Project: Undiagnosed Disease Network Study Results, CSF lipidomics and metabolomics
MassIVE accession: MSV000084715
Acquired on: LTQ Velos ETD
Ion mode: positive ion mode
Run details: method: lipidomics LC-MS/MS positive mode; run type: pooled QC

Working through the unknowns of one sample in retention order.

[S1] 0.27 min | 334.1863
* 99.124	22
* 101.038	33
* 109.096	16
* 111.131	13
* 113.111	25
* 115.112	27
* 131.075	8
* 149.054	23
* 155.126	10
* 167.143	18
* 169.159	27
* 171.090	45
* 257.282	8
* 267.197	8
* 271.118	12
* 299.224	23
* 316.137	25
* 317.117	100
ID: Low-mass fragments fit 169.159 C11H21O+, 167.143 C11H19O+, 115.112 C7H15O+. No confident formula. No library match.

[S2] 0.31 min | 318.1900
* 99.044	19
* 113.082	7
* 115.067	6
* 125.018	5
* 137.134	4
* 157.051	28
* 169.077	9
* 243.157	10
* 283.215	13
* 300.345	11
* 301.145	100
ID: Ion formula C15H28NO6+; adduct and structure open. A better scan would help confirm this. Some main peaks are unassigned, so the spectrum may be mixed.

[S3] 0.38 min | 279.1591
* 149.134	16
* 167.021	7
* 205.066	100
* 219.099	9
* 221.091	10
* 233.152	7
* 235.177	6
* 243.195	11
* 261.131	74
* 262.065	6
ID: Ion formula C16H23O4+; adduct and structure open. A better scan would help confirm this. Some main peaks are unassigned, so the spectrum may be mixed.

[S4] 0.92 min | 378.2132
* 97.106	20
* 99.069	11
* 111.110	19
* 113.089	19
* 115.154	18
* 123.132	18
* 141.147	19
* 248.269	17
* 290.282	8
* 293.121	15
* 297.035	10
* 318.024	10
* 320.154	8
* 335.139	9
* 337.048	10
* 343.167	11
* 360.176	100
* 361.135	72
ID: Ion formula C17H32NO8+; adduct and structure open. A better scan would help confirm this.

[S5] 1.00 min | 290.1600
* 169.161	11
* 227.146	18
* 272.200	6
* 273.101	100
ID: Ion formula C13H24NO6+; adduct and structure open. A better scan would help confirm this. Some main peaks are unassigned, so the spectrum may be mixed.

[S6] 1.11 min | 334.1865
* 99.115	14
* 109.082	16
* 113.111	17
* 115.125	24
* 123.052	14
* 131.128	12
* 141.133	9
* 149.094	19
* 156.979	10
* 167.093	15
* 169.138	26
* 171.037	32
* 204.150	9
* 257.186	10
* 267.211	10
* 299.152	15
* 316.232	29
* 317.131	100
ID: Low-mass fragments fit 167.093 C7H11N4O+. No confident formula. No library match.

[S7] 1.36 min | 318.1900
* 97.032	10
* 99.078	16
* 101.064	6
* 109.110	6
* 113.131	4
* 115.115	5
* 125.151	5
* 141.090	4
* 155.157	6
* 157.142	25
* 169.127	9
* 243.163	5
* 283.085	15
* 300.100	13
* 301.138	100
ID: Ion formula C15H28NO6+; adduct and structure open. A better scan would help confirm this. Some main peaks are unassigned, so the spectrum may be mixed.

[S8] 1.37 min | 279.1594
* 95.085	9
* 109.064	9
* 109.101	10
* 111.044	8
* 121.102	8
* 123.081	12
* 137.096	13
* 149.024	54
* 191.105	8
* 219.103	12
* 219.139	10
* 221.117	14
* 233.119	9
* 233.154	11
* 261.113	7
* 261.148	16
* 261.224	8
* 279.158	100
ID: Ion C16H23O4+, likely [M+H]+ of C16H22O4; structure open. Estimated probability 0.99.
Chance of each structure for C16H22O4 [M+H]+: Dibutyl phthalate, CCCCOC(=O)c1ccccc1C(=O)OCCCC, p=14%; none of these, p=86%
Annotated peaks: 95.085 = C7H11+; 109.064 = C7H9O+; 109.101 = C8H13+; 111.044 = C6H7O2+; 121.102 = C9H13+; 123.081 = C8H11O+; 137.096 = C9H13O+; 149.024 = C8H5O3+; 219.103 = C13H15O3+ loss of C3H8O; 219.139 = C14H19O2+ loss of C2H4O2; 221.117 = C13H17O3+ loss of C3H6O; 233.154 = C15H21O2+ loss of CH2O2; 261.148 = C16H21O3+ loss of H2O; 279.158 = precursor

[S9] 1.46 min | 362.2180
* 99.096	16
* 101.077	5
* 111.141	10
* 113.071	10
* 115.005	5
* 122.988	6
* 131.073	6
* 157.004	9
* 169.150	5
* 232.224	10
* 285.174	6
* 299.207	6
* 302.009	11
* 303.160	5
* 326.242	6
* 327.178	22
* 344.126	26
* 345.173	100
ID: Ion formula C17H32NO7+; adduct and structure open. A better scan would help confirm this. Some main peaks are unassigned, so the spectrum may be mixed.

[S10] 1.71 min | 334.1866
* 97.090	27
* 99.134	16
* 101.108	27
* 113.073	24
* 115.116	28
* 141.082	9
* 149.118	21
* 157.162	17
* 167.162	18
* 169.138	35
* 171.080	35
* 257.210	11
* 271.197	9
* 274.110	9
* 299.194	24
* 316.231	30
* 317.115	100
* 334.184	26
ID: Low-mass fragments fit 149.118 C7H17O3+, 101.108 C5H13N2+. No confident formula. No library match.

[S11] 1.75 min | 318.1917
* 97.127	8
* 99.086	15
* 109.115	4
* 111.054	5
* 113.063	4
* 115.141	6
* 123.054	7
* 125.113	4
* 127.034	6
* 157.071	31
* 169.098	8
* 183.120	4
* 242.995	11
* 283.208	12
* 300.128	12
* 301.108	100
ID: Ion formula C15H28NO6+; adduct and structure open. A better scan would help confirm this. Some main peaks are unassigned, so the spectrum may be mixed.

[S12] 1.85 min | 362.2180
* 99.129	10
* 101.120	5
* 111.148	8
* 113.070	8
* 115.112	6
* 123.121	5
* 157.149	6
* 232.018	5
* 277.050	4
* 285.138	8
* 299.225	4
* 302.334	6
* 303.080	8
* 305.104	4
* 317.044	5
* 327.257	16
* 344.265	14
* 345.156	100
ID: Tentative composition C17H32NO7+. A better scan would help confirm this. Some main peaks are unassigned, so the spectrum may be mixed.

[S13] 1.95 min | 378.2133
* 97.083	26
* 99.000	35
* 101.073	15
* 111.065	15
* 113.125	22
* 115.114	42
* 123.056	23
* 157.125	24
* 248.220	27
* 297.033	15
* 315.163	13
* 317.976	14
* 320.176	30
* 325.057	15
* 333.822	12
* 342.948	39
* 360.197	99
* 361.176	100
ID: Tentative composition C17H32NO8+. A better scan would help confirm this.

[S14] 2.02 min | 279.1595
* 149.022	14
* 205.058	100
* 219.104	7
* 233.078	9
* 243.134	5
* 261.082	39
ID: Ion formula C16H23O4+; adduct and structure open. A better scan would help confirm this. Some main peaks are unassigned, so the spectrum may be mixed.

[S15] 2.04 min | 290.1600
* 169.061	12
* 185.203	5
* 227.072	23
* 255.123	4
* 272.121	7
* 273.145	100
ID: Ion formula C13H24NO6+; adduct and structure open. A better scan would help confirm this. Some main peaks are unassigned, so the spectrum may be mixed.

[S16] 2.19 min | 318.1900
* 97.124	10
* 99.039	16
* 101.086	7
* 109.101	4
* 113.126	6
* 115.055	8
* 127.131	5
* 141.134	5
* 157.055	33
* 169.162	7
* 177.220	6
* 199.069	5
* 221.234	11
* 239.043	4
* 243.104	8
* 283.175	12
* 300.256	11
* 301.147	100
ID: Ion formula C15H28NO6+; adduct and structure open. A better scan would help confirm this. Some main peaks are unassigned, so the spectrum may be mixed.

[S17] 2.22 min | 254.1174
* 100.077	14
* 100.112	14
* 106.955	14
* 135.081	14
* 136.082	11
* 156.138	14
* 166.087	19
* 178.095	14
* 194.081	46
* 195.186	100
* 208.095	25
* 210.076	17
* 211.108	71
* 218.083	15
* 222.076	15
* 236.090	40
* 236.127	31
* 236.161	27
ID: Tentative composition C16H16NO2+. A better scan would help confirm this.

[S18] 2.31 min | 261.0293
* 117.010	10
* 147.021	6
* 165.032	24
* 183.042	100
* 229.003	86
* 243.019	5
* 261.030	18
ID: Reads as metal adduct ion. Estimated probability 0.72.

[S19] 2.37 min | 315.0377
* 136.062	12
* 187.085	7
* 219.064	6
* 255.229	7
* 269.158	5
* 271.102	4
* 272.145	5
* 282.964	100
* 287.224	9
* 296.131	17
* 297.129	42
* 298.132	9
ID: Tentative composition C7H18NaO8P2+. A better scan would help confirm this.

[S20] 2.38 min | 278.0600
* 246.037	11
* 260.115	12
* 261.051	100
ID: Tentative composition C12H12N3O3S+. This ion alone may not settle the call. Some main peaks are unassigned, so the spectrum may be mixed.

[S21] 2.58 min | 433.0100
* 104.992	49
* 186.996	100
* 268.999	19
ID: Reads as salt cluster ion (C10H15O10Na6+). Estimated probability 0.87.

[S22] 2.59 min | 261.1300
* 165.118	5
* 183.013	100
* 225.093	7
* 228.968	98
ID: Tentative composition C10H22NaO6+. This ion alone may not settle the call. Some main peaks are unassigned, so the spectrum may be mixed.

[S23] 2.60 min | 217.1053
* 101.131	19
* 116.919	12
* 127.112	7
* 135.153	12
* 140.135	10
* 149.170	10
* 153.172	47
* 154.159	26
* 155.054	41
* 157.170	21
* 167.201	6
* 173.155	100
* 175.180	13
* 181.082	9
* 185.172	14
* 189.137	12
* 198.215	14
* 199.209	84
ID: No confident formula. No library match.

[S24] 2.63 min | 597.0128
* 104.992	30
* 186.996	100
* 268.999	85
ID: Reads as salt cluster ion (C14H21O14Na8+). Estimated probability 0.94.

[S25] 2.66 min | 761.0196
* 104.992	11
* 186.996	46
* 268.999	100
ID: Reads as salt cluster ion (C18H27O18Na10+). Estimated probability 0.85.
